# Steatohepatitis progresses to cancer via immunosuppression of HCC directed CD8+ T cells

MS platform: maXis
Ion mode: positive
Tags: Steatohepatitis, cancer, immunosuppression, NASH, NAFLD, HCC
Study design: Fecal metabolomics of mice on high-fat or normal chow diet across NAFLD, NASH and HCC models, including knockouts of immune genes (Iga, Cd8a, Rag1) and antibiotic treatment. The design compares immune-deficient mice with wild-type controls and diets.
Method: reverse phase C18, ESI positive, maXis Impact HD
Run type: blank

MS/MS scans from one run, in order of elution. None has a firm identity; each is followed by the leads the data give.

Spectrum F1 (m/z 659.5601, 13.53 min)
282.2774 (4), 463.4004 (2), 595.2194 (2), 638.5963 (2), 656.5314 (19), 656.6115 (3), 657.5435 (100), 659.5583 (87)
Reads as inorganic or metal-containing ion.

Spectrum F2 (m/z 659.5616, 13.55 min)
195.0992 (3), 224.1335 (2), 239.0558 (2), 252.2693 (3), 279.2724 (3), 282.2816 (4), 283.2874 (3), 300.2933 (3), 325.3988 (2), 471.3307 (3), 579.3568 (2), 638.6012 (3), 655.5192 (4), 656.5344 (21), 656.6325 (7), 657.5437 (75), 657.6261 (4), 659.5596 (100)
Reads as inorganic or metal-containing ion.

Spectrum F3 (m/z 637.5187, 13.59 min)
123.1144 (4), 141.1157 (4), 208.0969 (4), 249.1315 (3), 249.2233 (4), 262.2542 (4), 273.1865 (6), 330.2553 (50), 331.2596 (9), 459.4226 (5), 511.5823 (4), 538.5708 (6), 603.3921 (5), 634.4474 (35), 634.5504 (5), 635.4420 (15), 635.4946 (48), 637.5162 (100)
Tentative composition C40H70NaO4+. Another ion of the same compound would help confirm this.

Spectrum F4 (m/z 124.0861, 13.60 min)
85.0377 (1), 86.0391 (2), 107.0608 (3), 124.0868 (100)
C6H10N3+; most likely C6H9N3 as [M+H]+. No structure assigned.

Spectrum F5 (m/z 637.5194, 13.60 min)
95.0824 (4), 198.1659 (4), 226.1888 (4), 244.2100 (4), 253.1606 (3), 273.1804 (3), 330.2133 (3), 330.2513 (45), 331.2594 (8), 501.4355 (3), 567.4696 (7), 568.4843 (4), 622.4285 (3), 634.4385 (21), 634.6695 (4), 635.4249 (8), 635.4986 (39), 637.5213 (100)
Tentative composition C40H70NaO4+. Another ion of the same compound would help confirm this.

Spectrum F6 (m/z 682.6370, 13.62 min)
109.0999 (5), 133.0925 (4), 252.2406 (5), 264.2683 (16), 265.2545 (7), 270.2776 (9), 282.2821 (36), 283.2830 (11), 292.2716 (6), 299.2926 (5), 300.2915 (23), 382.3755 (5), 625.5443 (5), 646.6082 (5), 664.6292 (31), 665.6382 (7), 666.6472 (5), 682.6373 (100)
Composition C42H84NO5+; not identified further. Likely class: Sphingolipids.
Annotated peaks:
109.0999 C8H13+
264.2683 C18H34N+
265.2545 C18H33O+
270.2776 C17H36NO+
299.2926 C19H39O2+
300.2915 C18H38NO2+
646.6082 C42H80NO3+ (2 H2O lost)
664.6292 C42H82NO4+ (H2O lost)
682.6373 C42H84NO5+ (precursor)

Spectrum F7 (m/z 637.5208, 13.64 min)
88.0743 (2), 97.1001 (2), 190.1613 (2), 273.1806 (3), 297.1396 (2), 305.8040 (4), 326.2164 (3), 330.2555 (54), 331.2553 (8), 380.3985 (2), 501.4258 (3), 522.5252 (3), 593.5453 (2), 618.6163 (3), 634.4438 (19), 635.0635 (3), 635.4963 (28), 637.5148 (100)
Tentative composition C40H70NaO4+. Another ion of the same compound would help confirm this.

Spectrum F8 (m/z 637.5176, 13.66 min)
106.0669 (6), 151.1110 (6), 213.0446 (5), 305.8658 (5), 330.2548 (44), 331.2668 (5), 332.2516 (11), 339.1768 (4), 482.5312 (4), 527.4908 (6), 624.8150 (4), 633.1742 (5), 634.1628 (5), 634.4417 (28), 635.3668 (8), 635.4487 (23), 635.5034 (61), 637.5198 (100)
Tentative composition C40H70NaO4+. Another ion of the same compound would help confirm this.

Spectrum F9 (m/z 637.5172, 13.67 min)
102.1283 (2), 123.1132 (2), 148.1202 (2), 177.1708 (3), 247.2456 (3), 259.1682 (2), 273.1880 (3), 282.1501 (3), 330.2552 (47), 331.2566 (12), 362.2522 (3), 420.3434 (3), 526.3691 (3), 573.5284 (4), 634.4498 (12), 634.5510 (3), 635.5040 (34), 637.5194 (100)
Tentative composition C40H70NaO4+. Another ion of the same compound would help confirm this.

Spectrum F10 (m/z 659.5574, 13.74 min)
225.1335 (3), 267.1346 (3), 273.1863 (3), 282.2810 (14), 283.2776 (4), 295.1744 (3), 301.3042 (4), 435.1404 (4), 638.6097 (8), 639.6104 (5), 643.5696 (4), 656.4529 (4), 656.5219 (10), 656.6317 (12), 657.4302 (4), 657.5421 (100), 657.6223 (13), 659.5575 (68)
Tentative composition C42H75O5+. A better scan would help confirm this.

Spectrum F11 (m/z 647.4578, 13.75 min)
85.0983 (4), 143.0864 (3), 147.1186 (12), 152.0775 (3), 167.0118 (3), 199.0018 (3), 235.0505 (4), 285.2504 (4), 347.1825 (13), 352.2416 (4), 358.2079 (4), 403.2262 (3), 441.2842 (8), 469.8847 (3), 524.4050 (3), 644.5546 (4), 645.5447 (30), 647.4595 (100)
Tentative composition C42H64O3P+. The call may need more than this one scan.

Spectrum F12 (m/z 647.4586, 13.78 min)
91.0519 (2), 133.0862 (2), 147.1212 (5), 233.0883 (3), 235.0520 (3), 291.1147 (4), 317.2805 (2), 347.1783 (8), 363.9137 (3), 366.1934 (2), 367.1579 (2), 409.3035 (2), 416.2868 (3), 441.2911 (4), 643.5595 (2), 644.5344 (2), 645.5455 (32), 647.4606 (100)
Tentative composition C42H64O3P+. The call may need more than this one scan.

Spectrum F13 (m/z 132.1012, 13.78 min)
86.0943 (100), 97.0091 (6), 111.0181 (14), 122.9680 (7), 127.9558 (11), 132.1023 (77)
Tentative composition C6H14NO2+.

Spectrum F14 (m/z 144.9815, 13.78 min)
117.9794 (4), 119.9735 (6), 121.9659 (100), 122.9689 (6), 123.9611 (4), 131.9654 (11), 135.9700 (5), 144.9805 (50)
Reads as inorganic or metal-containing ion.

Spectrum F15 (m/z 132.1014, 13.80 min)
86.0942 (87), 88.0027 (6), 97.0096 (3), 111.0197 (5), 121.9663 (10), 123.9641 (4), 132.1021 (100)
Composition C6H14NO2+; not identified further. A better scan would help confirm this.

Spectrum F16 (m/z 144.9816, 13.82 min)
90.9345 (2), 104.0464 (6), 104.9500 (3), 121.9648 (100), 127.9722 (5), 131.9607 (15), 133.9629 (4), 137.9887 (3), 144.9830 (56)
Reads as inorganic or metal-containing ion.

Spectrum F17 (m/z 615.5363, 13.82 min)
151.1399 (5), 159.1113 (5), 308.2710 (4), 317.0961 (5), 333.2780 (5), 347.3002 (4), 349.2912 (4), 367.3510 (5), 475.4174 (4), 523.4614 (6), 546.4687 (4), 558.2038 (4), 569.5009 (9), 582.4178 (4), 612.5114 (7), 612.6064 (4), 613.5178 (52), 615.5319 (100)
Tentative composition C40H71O4+. A better scan would help confirm this.

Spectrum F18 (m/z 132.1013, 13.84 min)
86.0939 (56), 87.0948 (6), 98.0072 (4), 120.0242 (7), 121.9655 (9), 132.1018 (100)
Tentative composition C6H14NO2+.

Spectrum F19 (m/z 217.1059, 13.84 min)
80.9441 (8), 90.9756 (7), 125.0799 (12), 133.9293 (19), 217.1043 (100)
Reads as inorganic or metal-containing ion. A better scan would help confirm this.

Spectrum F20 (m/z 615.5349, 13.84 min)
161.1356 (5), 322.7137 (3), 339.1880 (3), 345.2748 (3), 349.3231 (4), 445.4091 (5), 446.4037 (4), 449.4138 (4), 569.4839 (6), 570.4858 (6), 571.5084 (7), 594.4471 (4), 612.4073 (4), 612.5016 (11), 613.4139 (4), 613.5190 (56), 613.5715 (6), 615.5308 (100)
Tentative composition C40H71O4+. A better scan would help confirm this.

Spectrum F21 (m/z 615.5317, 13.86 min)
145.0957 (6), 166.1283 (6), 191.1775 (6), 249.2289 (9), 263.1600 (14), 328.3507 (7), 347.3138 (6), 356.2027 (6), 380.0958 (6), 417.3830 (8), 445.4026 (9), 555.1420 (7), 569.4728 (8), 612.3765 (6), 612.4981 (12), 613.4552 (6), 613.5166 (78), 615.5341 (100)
Tentative composition C40H71O4+. A better scan would help confirm this.

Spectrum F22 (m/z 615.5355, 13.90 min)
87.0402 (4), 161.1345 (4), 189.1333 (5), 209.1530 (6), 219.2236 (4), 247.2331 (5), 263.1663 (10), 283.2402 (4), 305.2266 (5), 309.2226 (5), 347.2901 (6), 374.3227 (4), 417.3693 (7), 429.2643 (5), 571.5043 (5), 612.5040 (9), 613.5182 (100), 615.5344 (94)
Tentative composition C40H71O4+. A better scan would help confirm this.

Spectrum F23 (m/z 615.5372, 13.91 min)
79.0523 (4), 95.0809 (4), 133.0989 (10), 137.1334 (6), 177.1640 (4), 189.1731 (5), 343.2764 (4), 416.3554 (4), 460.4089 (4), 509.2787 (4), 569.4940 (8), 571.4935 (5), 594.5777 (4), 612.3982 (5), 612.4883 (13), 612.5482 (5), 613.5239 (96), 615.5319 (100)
Tentative composition C40H71O4+. A better scan would help confirm this.

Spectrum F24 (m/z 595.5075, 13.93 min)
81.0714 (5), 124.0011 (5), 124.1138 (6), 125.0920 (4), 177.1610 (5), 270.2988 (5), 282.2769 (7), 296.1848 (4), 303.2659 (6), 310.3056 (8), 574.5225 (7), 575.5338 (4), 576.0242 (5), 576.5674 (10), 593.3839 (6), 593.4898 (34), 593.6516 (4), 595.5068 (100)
By mass alone: 124.1138 C8H14N+, 81.0714 C6H9+. No confident formula. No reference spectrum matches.

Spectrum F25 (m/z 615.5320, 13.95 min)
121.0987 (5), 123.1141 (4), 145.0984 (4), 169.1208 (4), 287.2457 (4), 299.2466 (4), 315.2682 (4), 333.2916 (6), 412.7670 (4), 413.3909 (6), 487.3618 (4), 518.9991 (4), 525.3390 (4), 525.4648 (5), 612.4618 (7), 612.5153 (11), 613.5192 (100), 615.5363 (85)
Tentative composition C40H71O4+. A better scan would help confirm this.
